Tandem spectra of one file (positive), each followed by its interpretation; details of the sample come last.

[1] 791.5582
359.298=5
415.254=20 [C24H40KO3+]
416.254=6
433.265=38 [C24H42KO4+]
434.263=8
451.275=100 [C24H44KO5+]
452.279=24
453.280=5
791.552=58 [precursor]
Which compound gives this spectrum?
Tentative composition C48H80KO6+. This ion alone may not settle the call. Observed at 6.9 min.

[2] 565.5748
80.948=12
107.967=5
184.888=10
281.299=8
282.280=92 [C18H36NO+]
283.283=15
299.305=17 [C18H39N2O+]
300.311=7
309.329=14
310.311=100 [C20H40NO+]
311.315=20
327.335=12 [C20H43N2O+]
328.339=5
563.352=5
Which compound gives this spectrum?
[M+H]+ of C36H72N2O2; probably N-[2-(hexadecanoylamino)ethyl]octadecanamide, CCCCCCCCCCCCCCCCCC(=O)NCCNC(=O)CCCCCCCCCCCCCCC or a near isomer. Likely class: Fatty Acyls. Observed at 9.7 min.
Candidates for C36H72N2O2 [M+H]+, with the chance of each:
- N-[2-(hexadecanoylamino)ethyl]octadecanamide, CCCCCCCCCCCCCCCCCC(=O)NCCNC(=O)CCCCCCCCCCCCCCC, p=73%
- something else, p=27%

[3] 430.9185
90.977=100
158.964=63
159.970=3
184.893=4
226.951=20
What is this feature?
Probably not a sample metabolite as such: salt cluster ion, C6H6O12Na7+. Observed at 12.2 min.

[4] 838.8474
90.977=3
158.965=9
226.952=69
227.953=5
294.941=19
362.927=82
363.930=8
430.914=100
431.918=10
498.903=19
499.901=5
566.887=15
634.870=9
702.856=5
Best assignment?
Probably not a sample metabolite as such: salt cluster ion, C12H8O20F6Na11+. A better scan would help confirm this. Observed at 12.2 min.

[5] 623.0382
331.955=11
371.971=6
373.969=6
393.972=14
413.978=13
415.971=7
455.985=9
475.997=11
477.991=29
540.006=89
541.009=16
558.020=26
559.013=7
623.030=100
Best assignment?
Reads as inorganic or metal-containing ion. A better scan would help confirm this. Observed at 10.7 min.

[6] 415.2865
107.086=17 [C8H11+]
109.102=14 [C8H13+]
121.101=17 [C9H13+]
135.118=17
147.117=14 [C11H15+]
149.133=24 [C11H17+]
161.133=13 [C12H17+]
175.148=12 [C13H19+]
247.170=14 [C16H23O2+]
357.280=48 [C24H37O2+ loss of H3NaO2]
358.282=16
395.230=21
413.239=36
415.283=100 [precursor]
What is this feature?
[M+Na]+ of C24H40O4; probably ChenoDeoxyCholic acid, CC(CCC(=O)O)C1CCC2C3C(O)CC4CC(O)CCC4(C)C3CCC12C or a near isomer. Likely class: Steroids and steroid derivatives. A better scan would help confirm this. Observed at 6.0 min.
Candidates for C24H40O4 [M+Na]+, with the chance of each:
- Deoxycholic acid, CC(CCC(=O)O)C1CCC2C3CCC4CC(O)CCC4(C)C3CC(O)C12C, p=30%
- ChenoDeoxyCholic acid, CC(CCC(=O)O)C1CCC2C3C(O)CC4CC(O)CCC4(C)C3CCC12C, p=6%
- CC(CCC(=O)O)C1CCC2C3CCC4CC(O)CCC4(C)C3C(O)CC12C, p=4%
- Hyodeoxycholic acid, CC(CCC(=O)O)C1CCC2C3CC(O)C4CC(O)CCC4(C)C3CCC12C, p=3%
- something else, p=57%

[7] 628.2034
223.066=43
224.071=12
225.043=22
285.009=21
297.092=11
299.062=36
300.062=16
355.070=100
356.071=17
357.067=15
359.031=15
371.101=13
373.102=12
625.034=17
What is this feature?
Reads as siloxane background ion. Observed at 9.0 min.

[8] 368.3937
74.061=12 [C3H8NO+]
81.069=7 [C6H9+]
88.075=14 [C4H10NO+]
100.075=7 [C5H10NO+]
102.092=15 [C5H12NO+]
107.084=12 [C8H11+]
116.105=7 [C6H14NO+]
198.985=5
237.116=11
368.390=100 [precursor]
Annotation?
[M+H]+ of C24H49NO; a weak lead is N-hexyloctadecanamide, CCCCCCCCCCCCCCCCCC(=O)NCCCCCC or something close to it. A better scan would help confirm this. Observed at 10.4 min.
Candidates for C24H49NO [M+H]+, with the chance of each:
- N-hexyloctadecanamide, CCCCCCCCCCCCCCCCCC(=O)NCCCCCC, p=25%
- N-dodecyldodecanamide, CCCCCCCCCCCCNC(=O)CCCCCCCCCCC, p=3%
- something else, p=72%

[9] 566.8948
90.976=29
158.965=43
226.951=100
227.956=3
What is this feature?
Reads as inorganic or metal-containing ion. Observed at 12.1 min.

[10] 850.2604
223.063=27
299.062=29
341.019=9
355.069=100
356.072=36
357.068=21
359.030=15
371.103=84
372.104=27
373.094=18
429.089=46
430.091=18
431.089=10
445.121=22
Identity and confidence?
Reads as siloxane background ion. Observed at 10.4 min.

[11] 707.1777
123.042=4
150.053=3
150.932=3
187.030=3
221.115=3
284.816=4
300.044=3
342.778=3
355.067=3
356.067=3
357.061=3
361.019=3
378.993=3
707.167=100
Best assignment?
Tentative composition C30H36NaO18+. This ion alone may not settle the call. Observed at 9.5 min.

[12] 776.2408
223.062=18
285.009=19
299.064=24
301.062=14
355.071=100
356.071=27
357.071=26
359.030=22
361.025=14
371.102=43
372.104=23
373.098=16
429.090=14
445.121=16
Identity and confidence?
Reads as siloxane background ion. Observed at 10.0 min.

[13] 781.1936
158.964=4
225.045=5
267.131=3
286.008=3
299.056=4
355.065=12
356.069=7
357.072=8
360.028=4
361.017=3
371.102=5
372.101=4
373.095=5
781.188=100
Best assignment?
Reads as siloxane background ion. A better scan would help confirm this. Observed at 10.0 min.

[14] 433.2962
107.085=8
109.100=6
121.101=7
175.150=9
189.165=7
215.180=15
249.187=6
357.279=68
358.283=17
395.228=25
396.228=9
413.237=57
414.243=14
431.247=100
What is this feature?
The ion is C24H42NaO5+. This ion alone may not settle the call. Much of the strong signal is not assigned to this ion. Observed at 6.0 min.

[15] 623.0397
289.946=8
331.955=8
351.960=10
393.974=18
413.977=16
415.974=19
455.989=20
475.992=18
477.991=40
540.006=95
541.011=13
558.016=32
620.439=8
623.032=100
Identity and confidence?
Reads as inorganic or metal-containing ion. A better scan would help confirm this. Observed at 7.5 min.

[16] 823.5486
429.244=7
431.253=18
432.255=7
437.266=15
447.242=13 [C31H36K+]
449.258=21 [C31H38K+]
467.268=17
626.386=6
627.396=16 [C36H60KO6+]
627.893=17
628.904=9
629.393=6
821.524=22
823.544=100 [precursor]
What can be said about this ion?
Tentative composition C48H80KO8+. This ion alone may not settle the call. Observed at 6.1 min.

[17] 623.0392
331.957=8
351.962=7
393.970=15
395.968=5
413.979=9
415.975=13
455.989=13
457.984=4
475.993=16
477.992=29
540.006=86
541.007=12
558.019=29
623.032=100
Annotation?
Reads as inorganic or metal-containing ion. A better scan would help confirm this. Observed at 6.0 min.

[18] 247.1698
107.061=15 [C6H7N2+]
124.088=100 [C6H10N3+]
125.090=4
148.087=18 [C8H10N3+ loss of C4H9N3]
149.088=3
165.114=4
Annotation?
Tentative composition C12H19N6+. Observed at 11.7 min.

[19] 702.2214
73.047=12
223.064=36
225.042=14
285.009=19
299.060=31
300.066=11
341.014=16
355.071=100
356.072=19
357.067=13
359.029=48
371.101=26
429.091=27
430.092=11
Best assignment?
Reads as siloxane background ion. Observed at 9.5 min.

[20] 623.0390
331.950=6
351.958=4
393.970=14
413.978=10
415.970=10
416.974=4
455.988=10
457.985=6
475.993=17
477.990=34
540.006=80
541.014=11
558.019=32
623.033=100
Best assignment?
Reads as inorganic or metal-containing ion. Observed at 9.7 min.

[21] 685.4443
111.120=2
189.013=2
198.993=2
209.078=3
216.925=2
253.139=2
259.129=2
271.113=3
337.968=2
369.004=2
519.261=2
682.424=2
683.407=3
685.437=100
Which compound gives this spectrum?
Tentative composition C42H63NaO4P+. This ion alone may not settle the call. Observed at 11.2 min.

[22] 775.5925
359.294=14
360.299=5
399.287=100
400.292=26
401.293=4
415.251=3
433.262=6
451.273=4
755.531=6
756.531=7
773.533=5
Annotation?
The ion is C48H80NaO6+. A better scan would help confirm this. Observed at 6.9 min.

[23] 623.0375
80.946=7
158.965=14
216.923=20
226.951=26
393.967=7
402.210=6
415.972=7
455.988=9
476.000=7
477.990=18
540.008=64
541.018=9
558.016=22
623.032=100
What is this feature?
Reads as inorganic or metal-containing ion. A better scan would help confirm this. Observed at 12.0 min.

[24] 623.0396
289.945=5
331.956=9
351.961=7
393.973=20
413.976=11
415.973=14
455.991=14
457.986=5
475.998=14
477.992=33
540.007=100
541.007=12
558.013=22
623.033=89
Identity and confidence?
Reads as inorganic or metal-containing ion. A better scan would help confirm this. Observed at 10.2 min.

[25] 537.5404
90.978=8
123.040=4
158.966=6
163.001=4
181.086=4
184.888=3
281.299=14
282.280=100 [C18H36NO+]
283.286=15
284.291=3
299.306=12 [C18H39N2O+]
307.149=4
335.178=3
381.799=4
Identity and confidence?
[M+H]+ of C34H68N2O2; a weak lead is N-[2-(hexadecanoylamino)ethyl]hexadecanamide, CCCCCCCCCCCCCCCC(=O)NCCNC(=O)CCCCCCCCCCCCCCC or something close to it. Likely class: Fatty Acyls. Observed at 11.4 min.
Candidates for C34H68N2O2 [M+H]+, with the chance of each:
- N-[2-(hexadecanoylamino)ethyl]hexadecanamide, CCCCCCCCCCCCCCCC(=O)NCCNC(=O)CCCCCCCCCCCCCCC, p=61%
- something else, p=39%

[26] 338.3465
69.070=78 [C5H9+]
79.054=41 [C6H7+]
81.070=41 [C6H9+]
83.086=100 [C6H11+]
93.071=56 [C7H9+]
95.085=48 [C7H11+]
97.066=43 [C6H9O+]
97.102=73 [C7H13+]
100.076=38 [C5H10NO+]
102.091=41 [C5H12NO+]
107.086=72 [C8H11+]
109.101=35 [C8H13+]
114.091=44 [C6H12NO+]
135.117=70 [C10H15+]
Identity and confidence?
Likely formula C22H43NO ([M+H]+, ion C22H44NO+). Observed at 9.8 min.

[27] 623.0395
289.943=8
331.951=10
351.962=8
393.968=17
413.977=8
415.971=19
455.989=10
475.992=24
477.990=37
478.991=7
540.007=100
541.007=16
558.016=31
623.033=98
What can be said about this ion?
Reads as inorganic or metal-containing ion. A better scan would help confirm this. Observed at 9.1 min.

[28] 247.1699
66.034=3
83.061=10 [C4H7N2+]
107.061=16 [C6H7N2+]
124.087=100 [C6H10N3+]
125.090=8
148.088=16 [C8H10N3+ loss of C4H9N3]
165.114=4 [C8H13N4+ loss of C4H6N2]
Identity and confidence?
Tentative composition C12H19N6+. Observed at 12.1 min.

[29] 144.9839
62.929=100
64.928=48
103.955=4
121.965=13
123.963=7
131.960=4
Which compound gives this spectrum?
Reads as inorganic or metal-containing ion. Observed at 12.1 min.

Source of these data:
Species: Homo sapiens
Mass spectrometer: maXis
Preparation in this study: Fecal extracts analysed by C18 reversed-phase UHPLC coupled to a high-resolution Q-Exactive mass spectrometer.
Clinical group: Crohn's disease
Material: feces
Title: IBD Severity Part 2 Human Samples
